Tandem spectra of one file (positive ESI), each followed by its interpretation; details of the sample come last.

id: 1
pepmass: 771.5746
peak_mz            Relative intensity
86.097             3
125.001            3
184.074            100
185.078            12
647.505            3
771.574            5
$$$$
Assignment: [M+H]+ of PE 38:3, C43H80NO8P. The selected precursor is its M+1 isotope peak. Estimated probability 0.91. RT = 9.1 min Energy setting: 25.

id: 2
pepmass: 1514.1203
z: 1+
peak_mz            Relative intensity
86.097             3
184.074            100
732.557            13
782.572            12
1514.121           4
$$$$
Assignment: Likely the lipid PC 33:1 (C41H80NO8P, [2M+Na]+). This ion alone may not settle the call. Estimated probability 0.83. RT = 9.0 min Energy setting: 25.

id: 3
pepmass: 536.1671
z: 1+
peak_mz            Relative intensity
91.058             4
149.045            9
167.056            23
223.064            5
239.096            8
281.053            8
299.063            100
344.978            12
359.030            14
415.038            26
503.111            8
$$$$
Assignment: Reads as siloxane background ion. Estimated probability 0.95. RT = 9.0 min Energy setting: 25.

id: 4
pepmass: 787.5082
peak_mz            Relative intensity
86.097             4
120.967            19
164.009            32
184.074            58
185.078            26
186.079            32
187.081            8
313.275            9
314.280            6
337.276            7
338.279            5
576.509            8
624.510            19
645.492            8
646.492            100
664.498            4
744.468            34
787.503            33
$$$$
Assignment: Best ion formula, uncertain: C43H74NNaO8P+. Class: Glycerophospholipids. The selected precursor is its M+1 isotope peak. Estimated probability 0.89. RT = 9.1 min Energy setting: 25.

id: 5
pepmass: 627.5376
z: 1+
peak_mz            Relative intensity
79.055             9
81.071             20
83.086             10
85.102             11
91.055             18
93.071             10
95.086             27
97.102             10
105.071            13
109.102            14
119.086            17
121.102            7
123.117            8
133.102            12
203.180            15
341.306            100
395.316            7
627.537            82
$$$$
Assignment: The ion is C41H71O4+. Class: Glycerolipids. Estimated probability 0.96. RT = 9.1 min Energy setting: 25.
Peak formulas, by exact mass: m/z 79.055 C6H7+; m/z 81.071 C6H9+; m/z 83.086 C6H11+; m/z 85.102 C6H13+; m/z 91.055 C7H7+; m/z 93.071 C7H9+; m/z 95.086 C7H11+; m/z 97.102 C7H13+; m/z 105.071 C8H9+; m/z 109.102 C8H13+; m/z 119.086 C9H11+; m/z 121.102 C9H13+; m/z 123.117 C9H15+; m/z 133.102 C10H13+; m/z 203.180 C15H23+; m/z 627.537 C41H71O4+ precursor

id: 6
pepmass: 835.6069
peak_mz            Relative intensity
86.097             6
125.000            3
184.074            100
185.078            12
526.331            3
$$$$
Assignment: Likely the lipid PC 40:6 (C48H84NO8P, [M+H]+). The selected precursor is its M+1 isotope peak. Estimated probability 0.90. RT = 9.1 min Energy setting: 25.

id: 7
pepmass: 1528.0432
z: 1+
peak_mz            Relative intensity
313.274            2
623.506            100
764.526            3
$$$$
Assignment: The ion is C86H149N2O16P2+. This ion alone may not settle the call. Much of the strong signal is not assigned to this ion. RT = 9.0 min Energy setting: 25.

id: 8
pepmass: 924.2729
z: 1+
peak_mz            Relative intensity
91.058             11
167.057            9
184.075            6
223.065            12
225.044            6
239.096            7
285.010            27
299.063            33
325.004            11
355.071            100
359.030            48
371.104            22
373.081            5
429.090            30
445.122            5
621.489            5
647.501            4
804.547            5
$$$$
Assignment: Reads as siloxane background ion. Estimated probability 0.95. RT = 9.1 min Energy setting: 25.

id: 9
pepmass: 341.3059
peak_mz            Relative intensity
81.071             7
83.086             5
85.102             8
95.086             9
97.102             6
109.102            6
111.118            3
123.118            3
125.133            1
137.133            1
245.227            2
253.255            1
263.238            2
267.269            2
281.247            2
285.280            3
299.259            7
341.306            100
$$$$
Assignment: Likely the lipid MG 18:0 (C21H42O4, [M+H-H2O]+). Estimated probability 0.87. RT = 9.0 min Energy setting: 25.
Peak formulas, by exact mass: m/z 81.071 C6H9+; m/z 83.086 C6H11+; m/z 85.102 C6H13+; m/z 95.086 C7H11+; m/z 97.102 C7H13+; m/z 109.102 C8H13+; m/z 111.118 C8H15+; m/z 123.118 C9H15+; m/z 125.133 C9H17+; m/z 137.133 C10H17+; m/z 253.255 C17H33O+; m/z 263.238 C18H31O+; m/z 341.306 C21H41O3+ precursor

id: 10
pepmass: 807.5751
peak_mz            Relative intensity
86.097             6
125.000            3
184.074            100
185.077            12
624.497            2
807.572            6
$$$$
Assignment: Likely the lipid PC 38:6 (C46H80NO8P, [M+H]+). The selected precursor is its M+1 isotope peak. Estimated probability 0.88. RT = 9.1 min Energy setting: 25.

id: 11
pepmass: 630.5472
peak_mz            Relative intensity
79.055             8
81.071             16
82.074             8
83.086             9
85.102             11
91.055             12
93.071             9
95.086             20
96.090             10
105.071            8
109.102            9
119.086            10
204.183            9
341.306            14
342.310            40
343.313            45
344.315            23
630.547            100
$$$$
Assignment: Low-mass fragments fit 119.086 C9H11+, 109.102 C8H13+, 105.071 C8H9+, 95.086 C7H11+, 93.071 C7H9+, 91.055 C7H7+, 85.102 C6H13+, 83.086 C6H11+, 81.071 C6H9+, 79.055 C6H7+. Possible markers: 91.055 (benzyl or tropylium). RT = 9.1 min Energy setting: 25.

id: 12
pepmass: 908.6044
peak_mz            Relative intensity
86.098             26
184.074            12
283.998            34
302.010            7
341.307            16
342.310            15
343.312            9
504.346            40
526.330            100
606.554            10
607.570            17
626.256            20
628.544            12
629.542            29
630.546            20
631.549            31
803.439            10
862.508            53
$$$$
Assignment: Low-mass fragments fit 86.098 C5H12N+. RT = 9.1 min Energy setting: 25.

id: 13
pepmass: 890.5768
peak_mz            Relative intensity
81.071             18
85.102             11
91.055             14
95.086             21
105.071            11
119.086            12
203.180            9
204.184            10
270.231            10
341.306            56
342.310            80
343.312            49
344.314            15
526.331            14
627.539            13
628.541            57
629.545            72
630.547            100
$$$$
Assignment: Low-mass fragments fit 119.086 C9H11+, 105.071 C8H9+, 95.086 C7H11+, 91.055 C7H7+, 85.102 C6H13+, 81.071 C6H9+. RT = 9.1 min Energy setting: 25.

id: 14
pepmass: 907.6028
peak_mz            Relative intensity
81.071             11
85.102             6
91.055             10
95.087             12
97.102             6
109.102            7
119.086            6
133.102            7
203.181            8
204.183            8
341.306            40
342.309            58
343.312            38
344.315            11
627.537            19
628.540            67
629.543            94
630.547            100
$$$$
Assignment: Low-mass fragments fit 119.086 C9H11+, 109.102 C8H13+, 97.102 C7H13+, 95.087 C7H11+, 91.055 C7H7+, 85.102 C6H13+, 81.071 C6H9+. RT = 9.1 min Energy setting: 25.

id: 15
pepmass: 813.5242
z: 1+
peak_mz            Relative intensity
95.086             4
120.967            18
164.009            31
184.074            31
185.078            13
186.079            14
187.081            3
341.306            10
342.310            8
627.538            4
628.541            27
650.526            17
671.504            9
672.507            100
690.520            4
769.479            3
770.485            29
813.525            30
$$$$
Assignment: Best ion formula, uncertain: C45H76NNaO8P+. The selected precursor is its M+1 isotope peak. Estimated probability 0.72. RT = 9.1 min Energy setting: 25.

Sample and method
Source: Mus musculus
Mass spectrometer: Thermo Q Exactive Plus Orbitrap
Sample: treatment: high-fat diet; material: liver; time: 16 weeks; method: positive mode, reversed phase C18; genotype: wild type; chromatography: Reversed phase; ACQUITY UPLC CSH C18 (100 x 2.1mm,1.7um)
Project: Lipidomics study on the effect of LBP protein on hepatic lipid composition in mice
